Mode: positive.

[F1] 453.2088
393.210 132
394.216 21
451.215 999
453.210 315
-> The ion is C18H38KO10+. This ion alone may not settle the call. Much of the strong signal is not assigned to this ion. RT 155 s.

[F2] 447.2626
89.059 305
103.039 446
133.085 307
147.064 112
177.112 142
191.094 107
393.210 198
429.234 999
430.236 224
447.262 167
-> Fragments with one fitting formula: 103.039 C4H7O3+, 89.059 C4H9O2+. Commonly read as 89.059 (polyethylene glycol unit), though other structures fit. RT 158 s.

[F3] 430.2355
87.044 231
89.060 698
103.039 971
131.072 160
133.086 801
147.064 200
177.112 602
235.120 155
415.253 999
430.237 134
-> Fragments with one fitting formula: 103.039 C4H7O3+, 89.060 C4H9O2+, 87.044 C4H7O2+. Commonly read as 89.060 (polyethylene glycol unit), though other structures fit. RT 158 s.

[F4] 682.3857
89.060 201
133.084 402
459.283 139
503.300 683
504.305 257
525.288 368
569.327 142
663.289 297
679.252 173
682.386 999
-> The ion is C28H60NO17+. This scan alone may not settle the call. RT 159 s.

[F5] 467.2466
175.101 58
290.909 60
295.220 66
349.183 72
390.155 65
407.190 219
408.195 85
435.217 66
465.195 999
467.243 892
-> Ion formula probably C19H40NaO11+. This ion alone may not settle the call. RT 159 s.

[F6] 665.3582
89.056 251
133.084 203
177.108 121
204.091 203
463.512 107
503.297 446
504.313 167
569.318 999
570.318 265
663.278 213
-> The ion is C28H57O17+. This scan alone may not settle the call. Much of the strong signal is not assigned to this ion. RT 160 s.

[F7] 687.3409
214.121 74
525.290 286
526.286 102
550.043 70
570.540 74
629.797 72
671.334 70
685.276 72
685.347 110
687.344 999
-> Mass differences fit C6H10O5 to 525.290. Ion formula probably C28H56NaO17+. This scan alone may not settle the call. RT 160 s.

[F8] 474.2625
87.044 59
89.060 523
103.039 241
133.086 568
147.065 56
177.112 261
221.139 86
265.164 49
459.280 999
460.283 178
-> Fragments with one fitting formula: 103.039 C4H7O3+, 89.060 C4H9O2+, 87.044 C4H7O2+. Commonly read as 89.060 (polyethylene glycol unit), though other structures fit. RT 163 s.

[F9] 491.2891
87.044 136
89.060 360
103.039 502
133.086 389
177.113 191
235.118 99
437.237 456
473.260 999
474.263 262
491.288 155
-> Ion formula probably C28H44O5P+. This spectrum alone may not be enough to confirm it. RT 163 s.

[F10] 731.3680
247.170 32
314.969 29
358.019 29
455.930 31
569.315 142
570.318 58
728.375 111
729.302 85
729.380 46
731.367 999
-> Mass differences fit C6H10O5 to 569.315. Ion formula probably C30H60NaO18+. This ion alone may not settle the call. RT 165 s.

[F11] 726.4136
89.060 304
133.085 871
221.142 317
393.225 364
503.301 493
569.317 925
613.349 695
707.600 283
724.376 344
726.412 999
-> Ion formula probably C30H64NO18+. This scan alone may not settle the call. RT 165 s.

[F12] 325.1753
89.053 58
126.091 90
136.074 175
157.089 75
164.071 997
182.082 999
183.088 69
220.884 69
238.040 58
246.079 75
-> Ion formula probably C16H25N2O5+. This scan alone may not settle the call. Estimated probability 0.54. RT 165 s.

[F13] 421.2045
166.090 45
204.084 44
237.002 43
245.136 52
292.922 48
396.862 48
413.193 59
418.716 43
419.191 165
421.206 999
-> Ion formula probably C17H34NaO10+. This ion alone may not settle the call. RT 166 s.

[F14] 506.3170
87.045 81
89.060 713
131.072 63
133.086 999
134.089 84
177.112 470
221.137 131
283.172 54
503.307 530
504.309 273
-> Ion C21H48NO12+, likely [M+NH4]+ of C21H44O12; structure open. This scan alone may not settle the call. Estimated probability 0.88. RT 166 s.

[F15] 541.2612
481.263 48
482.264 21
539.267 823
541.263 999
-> Ion formula probably C22H46KO12+. This ion alone may not settle the call. RT 167 s.

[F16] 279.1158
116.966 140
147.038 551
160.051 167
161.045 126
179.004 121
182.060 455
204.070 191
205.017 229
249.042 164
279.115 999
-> No confident match or formula. RT 167 s.

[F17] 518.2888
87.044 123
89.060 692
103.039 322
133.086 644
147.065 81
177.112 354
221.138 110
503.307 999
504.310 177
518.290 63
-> Fragments with one fitting formula: 103.039 C4H7O3+, 89.060 C4H9O2+, 87.044 C4H7O2+. Commonly read as 89.060 (polyethylene glycol unit), though other structures fit. RT 169 s.

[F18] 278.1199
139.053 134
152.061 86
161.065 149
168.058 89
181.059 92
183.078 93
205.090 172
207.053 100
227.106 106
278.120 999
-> Unassigned. RT 169 s.

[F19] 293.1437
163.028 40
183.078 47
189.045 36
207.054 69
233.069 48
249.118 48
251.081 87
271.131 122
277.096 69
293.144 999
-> Likely calcium adduct ion: CaC15H25O3+. Estimated probability 0.55. RT 171 s.

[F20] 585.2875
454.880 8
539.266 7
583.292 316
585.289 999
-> Ion formula probably C24H50KO13+. This scan alone may not settle the call. RT 172 s.

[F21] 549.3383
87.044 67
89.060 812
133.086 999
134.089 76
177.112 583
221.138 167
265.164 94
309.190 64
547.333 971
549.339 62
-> Fragments with one fitting formula: 89.060 C4H9O2+, 87.044 C4H7O2+. Commonly read as 89.060 (polyethylene glycol unit), though other structures fit. RT 172 s.

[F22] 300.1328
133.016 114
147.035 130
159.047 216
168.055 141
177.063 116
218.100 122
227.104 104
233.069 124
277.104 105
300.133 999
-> Ion formula probably C11H19ClN7O+. This scan alone may not settle the call. RT 174 s.

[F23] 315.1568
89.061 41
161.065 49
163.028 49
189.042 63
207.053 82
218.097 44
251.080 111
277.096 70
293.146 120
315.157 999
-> Ion formula probably C19H23O4+. This scan alone may not settle the call. RT 176 s.

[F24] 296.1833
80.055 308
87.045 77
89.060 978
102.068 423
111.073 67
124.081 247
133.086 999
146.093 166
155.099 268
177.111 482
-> Fragments with one fitting formula: 89.060 C4H9O2+, 87.045 C4H7O2+. Commonly read as 89.060 (polyethylene glycol unit), though other structures fit. RT 177 s.

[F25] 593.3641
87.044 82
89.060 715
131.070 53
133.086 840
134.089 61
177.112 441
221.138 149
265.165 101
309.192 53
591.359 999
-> Fragments with one fitting formula: 89.060 C4H9O2+, 87.044 C4H7O2+. Commonly read as 89.060 (polyethylene glycol unit), though other structures fit. RT 177 s.

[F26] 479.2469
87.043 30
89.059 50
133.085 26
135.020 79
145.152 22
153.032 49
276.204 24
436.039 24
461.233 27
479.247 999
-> Ion formula probably C20H40NaO11+. This ion alone may not settle the call. RT 179 s.

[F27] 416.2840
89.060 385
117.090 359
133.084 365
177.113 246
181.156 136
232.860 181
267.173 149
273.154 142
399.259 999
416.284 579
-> Mass differences fit NH3 to 399.259. Fragments with one fitting formula: 89.060 C4H9O2+. Commonly read as 89.060 (polyethylene glycol unit), though other structures fit. RT 179 s.

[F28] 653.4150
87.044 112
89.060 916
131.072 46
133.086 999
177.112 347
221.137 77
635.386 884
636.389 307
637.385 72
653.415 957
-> Fragments with one fitting formula: 89.060 C4H9O2+, 87.044 C4H7O2+. Commonly read as 89.060 (polyethylene glycol unit), though other structures fit. RT 180 s.

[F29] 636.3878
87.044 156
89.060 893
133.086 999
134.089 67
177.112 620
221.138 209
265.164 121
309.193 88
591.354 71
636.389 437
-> Fragments with one fitting formula: 89.060 C4H9O2+, 87.044 C4H7O2+. Commonly read as 89.060 (polyethylene glycol unit), though other structures fit. RT 180 s.

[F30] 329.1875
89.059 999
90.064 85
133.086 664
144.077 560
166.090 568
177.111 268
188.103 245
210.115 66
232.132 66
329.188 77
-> Fragments with one fitting formula: 89.059 C4H9O2+. Commonly read as 89.059 (polyethylene glycol unit), though other structures fit. Ranked ion formulas (unconfirmed): C17H30O4P+ (63% of fragment height). RT 181 s.

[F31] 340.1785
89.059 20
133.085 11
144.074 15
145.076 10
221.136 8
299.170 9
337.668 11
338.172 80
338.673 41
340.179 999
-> Fragments with one fitting formula: 145.076 C9H9N2+, 89.059 C4H9O2+. Commonly read as 89.059 (polyethylene glycol unit), though other structures fit. RT 182 s.

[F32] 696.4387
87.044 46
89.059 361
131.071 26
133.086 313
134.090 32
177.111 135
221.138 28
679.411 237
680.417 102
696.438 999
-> Mass differences fit NH3 to 679.411. Likely HO-PEG15-OH, OCCOCCOCCOCCOCCOCCOCCOCCOCCOCCOCCOCCOCCOCCOCCO (C30H62O16, [M+NH4]+). Class: Organooxygen compounds. Estimated probability 0.75. RT 183 s.
Possible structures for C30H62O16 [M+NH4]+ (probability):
0.75 HO-PEG15-OH, OCCOCCOCCOCCOCCOCCOCCOCCOCCOCCOCCOCCOCCOCCOCCO
0.25 something else

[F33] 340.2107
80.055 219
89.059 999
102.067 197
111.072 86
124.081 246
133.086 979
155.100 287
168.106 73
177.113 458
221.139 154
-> Fragments with one fitting formula: 89.059 C4H9O2+. Commonly read as 89.059 (polyethylene glycol unit), though other structures fit. Ranked ion formulas (unconfirmed): C18H30NO5+ (53% of fragment height). RT 184 s.

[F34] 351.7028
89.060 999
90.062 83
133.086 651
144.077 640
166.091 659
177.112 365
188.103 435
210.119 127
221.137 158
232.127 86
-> Fragments with one fitting formula: 89.060 C4H9O2+. Commonly read as 89.060 (polyethylene glycol unit), though other structures fit. RT 184 s.

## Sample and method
Organism: Homo sapiens
Mass spectrometer: maXis impact HD
Sample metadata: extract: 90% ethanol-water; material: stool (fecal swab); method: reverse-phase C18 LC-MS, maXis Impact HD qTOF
Study: American Gut Phase 1 - Metabolomics
